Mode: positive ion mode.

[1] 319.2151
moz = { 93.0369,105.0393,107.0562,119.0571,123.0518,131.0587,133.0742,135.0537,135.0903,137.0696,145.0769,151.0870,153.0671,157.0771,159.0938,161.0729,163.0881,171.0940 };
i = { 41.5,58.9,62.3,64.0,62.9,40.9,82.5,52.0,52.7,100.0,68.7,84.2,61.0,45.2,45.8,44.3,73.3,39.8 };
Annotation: Small ions: 151.0870 C8H11N2O+. RT = 4.6 min

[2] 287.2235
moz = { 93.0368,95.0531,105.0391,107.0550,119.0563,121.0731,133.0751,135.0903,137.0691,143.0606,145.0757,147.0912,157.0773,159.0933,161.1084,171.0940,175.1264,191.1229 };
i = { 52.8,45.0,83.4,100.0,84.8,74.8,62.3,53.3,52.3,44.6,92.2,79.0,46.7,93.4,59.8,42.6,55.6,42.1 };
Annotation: Small ions: 147.0912 C9H11N2+, 145.0757 C9H9N2+, 143.0606 C9H7N2+. RT = 4.4 min

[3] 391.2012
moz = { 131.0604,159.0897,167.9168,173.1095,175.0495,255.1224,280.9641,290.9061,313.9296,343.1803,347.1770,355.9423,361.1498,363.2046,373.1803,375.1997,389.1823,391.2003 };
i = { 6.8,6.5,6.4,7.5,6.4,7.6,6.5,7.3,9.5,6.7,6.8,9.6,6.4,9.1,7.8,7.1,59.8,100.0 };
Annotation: Best ion formula, uncertain: C24H27N2O3+. This scan alone may not settle the call. RT = 1.2 min

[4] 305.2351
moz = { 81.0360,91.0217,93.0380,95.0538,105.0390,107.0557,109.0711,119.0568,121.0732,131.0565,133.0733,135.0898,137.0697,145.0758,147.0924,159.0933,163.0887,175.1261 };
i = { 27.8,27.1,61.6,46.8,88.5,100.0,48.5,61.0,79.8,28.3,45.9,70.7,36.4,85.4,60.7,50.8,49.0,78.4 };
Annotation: Small ions: 145.0758 C9H9N2+. RT = 4.1 min

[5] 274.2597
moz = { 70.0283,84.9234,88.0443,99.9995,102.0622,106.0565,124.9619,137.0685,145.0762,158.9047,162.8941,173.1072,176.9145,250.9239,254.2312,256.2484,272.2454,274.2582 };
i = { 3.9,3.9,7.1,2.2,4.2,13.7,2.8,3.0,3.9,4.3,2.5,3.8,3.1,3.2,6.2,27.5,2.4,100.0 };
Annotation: Mass differences fit H2O to 256.2484. Small ions: 70.0283 C3H4NO+. RT = 3.8 min

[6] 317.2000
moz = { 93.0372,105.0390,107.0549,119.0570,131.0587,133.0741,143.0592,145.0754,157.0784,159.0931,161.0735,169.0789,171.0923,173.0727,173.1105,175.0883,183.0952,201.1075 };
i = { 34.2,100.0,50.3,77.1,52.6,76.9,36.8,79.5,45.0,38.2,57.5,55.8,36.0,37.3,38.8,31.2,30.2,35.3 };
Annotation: Small ions: 171.0923 C11H11N2+. RT = 2.0 min

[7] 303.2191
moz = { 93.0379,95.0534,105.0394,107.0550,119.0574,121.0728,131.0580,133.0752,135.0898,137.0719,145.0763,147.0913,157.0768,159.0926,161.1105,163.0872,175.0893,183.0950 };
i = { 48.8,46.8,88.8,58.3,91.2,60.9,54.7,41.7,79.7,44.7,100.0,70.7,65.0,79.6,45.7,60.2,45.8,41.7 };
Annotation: Small ions: 147.0913 C9H11N2+, 145.0763 C9H9N2+. RT = 4.6 min

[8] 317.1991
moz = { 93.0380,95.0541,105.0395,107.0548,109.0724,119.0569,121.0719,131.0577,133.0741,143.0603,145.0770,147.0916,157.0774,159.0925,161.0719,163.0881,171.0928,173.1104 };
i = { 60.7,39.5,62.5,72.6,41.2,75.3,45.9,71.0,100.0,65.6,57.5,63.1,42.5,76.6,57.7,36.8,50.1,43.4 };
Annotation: Small ions: 147.0916 C9H11N2+, 143.0603 C9H7N2+. RT = 3.9 min

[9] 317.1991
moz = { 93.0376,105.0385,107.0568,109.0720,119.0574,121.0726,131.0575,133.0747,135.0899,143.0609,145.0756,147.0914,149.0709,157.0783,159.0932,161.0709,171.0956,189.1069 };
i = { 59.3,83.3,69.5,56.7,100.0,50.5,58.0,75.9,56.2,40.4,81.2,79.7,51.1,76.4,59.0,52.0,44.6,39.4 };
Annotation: Small ions: 147.0914 C9H11N2+, 145.0756 C9H9N2+, 143.0609 C9H7N2+. RT = 3.4 min

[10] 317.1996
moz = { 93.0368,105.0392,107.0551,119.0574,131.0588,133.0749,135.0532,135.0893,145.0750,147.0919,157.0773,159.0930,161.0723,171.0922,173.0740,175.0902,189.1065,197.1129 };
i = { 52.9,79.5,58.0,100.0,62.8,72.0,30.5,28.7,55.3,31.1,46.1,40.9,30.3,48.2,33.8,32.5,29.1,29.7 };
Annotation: Small ions: 171.0922 C11H11N2+, 147.0919 C9H11N2+. RT = 2.7 min

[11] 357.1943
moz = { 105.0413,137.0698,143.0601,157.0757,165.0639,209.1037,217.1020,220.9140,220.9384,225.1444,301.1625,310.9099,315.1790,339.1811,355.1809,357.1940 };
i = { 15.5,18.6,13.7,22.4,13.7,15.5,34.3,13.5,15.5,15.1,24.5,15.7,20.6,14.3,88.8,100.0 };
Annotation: Small ions: 157.0757 C10H9N2+, 143.0601 C9H7N2+. RT = 2.9 min

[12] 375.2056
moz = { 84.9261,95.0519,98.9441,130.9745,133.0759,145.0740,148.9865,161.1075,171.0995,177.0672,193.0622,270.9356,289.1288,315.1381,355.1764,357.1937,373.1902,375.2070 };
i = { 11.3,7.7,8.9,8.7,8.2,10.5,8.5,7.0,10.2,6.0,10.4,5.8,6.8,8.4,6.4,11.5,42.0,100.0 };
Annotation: Mass differences fit H2O to 357.1937. Small ions: 161.1075 C10H13N2+, 133.0759 C8H9N2+. RT = 2.2 min

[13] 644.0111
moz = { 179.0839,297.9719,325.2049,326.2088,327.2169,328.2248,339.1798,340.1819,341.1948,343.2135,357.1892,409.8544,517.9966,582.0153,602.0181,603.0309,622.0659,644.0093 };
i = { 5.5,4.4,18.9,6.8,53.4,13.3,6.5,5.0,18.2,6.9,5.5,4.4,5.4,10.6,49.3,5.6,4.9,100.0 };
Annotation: Likely inorganic or metal-containing ion. This scan alone may not settle the call. RT = 0.0 min

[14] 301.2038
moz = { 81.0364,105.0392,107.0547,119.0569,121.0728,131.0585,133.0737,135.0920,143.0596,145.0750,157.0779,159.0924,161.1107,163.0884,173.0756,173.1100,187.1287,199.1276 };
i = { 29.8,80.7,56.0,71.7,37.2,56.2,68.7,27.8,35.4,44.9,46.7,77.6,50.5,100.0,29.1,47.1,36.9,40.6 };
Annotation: Small ions: 135.0920 C8H11N2+. RT = 4.6 min

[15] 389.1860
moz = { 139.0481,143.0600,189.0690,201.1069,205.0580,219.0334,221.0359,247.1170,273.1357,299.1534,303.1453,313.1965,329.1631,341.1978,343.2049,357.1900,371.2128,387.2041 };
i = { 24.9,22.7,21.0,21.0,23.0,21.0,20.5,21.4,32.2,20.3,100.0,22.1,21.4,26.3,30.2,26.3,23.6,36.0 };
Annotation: Mass differences fit C2H4O2 to 329.1631. Small ions: 143.0600 C9H7N2+. RT = 3.9 min

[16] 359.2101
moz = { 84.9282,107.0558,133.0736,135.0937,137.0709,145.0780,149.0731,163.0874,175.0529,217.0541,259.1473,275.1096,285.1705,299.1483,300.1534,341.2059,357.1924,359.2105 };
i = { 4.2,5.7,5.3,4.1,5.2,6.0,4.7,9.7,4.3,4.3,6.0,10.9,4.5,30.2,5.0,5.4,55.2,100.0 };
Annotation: Small ions: 137.0709 C7H9N2O+. RT = 4.6 min

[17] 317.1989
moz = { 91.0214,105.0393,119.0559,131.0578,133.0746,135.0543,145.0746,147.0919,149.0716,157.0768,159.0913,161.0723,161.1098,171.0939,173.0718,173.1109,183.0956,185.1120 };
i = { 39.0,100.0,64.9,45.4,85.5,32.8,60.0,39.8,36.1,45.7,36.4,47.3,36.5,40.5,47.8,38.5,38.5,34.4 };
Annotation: Small ions: 159.0913 C10H11N2+, 147.0919 C9H11N2+. RT = 1.5 min

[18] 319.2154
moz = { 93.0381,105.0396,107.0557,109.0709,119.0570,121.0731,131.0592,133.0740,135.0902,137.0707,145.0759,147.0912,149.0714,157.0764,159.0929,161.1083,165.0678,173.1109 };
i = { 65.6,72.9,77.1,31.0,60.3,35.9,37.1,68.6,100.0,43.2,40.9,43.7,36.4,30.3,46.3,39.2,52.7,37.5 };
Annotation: Small ions: 157.0764 C10H9N2+, 147.0912 C9H11N2+, 145.0759 C9H9N2+. RT = 4.1 min

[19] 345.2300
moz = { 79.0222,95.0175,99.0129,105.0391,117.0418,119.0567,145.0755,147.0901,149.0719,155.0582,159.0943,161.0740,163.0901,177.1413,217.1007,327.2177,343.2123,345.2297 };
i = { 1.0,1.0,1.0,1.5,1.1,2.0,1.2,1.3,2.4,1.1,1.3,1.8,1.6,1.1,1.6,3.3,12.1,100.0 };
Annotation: Mass differences fit H2O to 327.2177. Small ions: 145.0755 C9H9N2+. Candidate ion formulas, none certain: C19H29N4O2+ 0.13. RT = 4.4 min

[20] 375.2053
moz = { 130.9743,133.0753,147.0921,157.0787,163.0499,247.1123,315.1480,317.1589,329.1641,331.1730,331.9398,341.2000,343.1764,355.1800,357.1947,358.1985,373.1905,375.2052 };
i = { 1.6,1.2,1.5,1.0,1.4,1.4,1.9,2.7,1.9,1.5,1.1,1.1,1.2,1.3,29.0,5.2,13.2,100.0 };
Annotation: Best ion formula, uncertain: C22H28N2NaO2+. RT = 2.7 min.
Candidates for C22H28N2O2 [M+Na]+, with the chance of each: CCC(=O)N(c1ccccc1)C1CCN(CC(O)c2ccccc2)CC1: 0.16; not listed: 0.84
Fragment ions: 375.2052 precursor; 357.1947 C22H26N2NaO+ (H2O lost); 247.1123 C18H15O+; 163.0499 C8H7N2O2+; 147.0921 C9H11N2+; 133.0753 C8H9N2+

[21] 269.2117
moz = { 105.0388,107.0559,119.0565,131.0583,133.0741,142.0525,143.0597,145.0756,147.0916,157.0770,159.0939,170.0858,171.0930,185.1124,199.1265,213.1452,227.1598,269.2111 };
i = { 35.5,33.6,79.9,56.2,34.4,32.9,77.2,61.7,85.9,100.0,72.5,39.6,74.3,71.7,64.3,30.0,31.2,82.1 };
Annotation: No confident match or formula. RT = 3.8 min

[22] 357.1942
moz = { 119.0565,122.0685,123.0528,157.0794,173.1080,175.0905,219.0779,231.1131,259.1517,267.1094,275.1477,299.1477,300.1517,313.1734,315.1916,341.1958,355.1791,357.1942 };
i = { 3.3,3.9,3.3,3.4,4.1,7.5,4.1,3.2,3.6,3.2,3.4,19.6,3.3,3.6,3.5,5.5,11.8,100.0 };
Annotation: Not annotated. RT = 4.6 min

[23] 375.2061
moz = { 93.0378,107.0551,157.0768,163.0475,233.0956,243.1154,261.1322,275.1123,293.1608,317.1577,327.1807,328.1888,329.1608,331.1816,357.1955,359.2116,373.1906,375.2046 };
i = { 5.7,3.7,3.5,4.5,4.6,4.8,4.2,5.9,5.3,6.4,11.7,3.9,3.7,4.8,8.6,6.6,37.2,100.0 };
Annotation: Mass differences fit H2O to 357.1955. RT = 3.4 min

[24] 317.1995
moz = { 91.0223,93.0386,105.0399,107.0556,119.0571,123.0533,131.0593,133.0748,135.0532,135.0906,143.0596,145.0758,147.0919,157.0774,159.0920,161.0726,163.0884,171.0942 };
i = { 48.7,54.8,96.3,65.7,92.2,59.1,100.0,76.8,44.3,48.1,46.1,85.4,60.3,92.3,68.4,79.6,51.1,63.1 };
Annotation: Small ions: 159.0920 C10H11N2+, 147.0919 C9H11N2+, 145.0758 C9H9N2+. RT = 4.7 min

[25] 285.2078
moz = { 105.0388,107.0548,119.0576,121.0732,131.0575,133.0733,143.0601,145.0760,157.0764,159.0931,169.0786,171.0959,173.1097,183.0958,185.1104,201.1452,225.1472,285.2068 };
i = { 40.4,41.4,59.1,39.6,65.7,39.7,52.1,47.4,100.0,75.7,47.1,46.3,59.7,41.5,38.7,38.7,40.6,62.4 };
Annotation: Small ions: 157.0764 C10H9N2+, 145.0760 C9H9N2+, 143.0601 C9H7N2+. RT = 3.9 min

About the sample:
MS platform: maXis
Sample metadata: run type: standard; material: cembrane diterpene reference compounds; extract: dichloromethane-methanol (1:1); method: C18 reverse phase, ESI positive, maXis
Project: Sarcophyton coral samples from Palau
MassIVE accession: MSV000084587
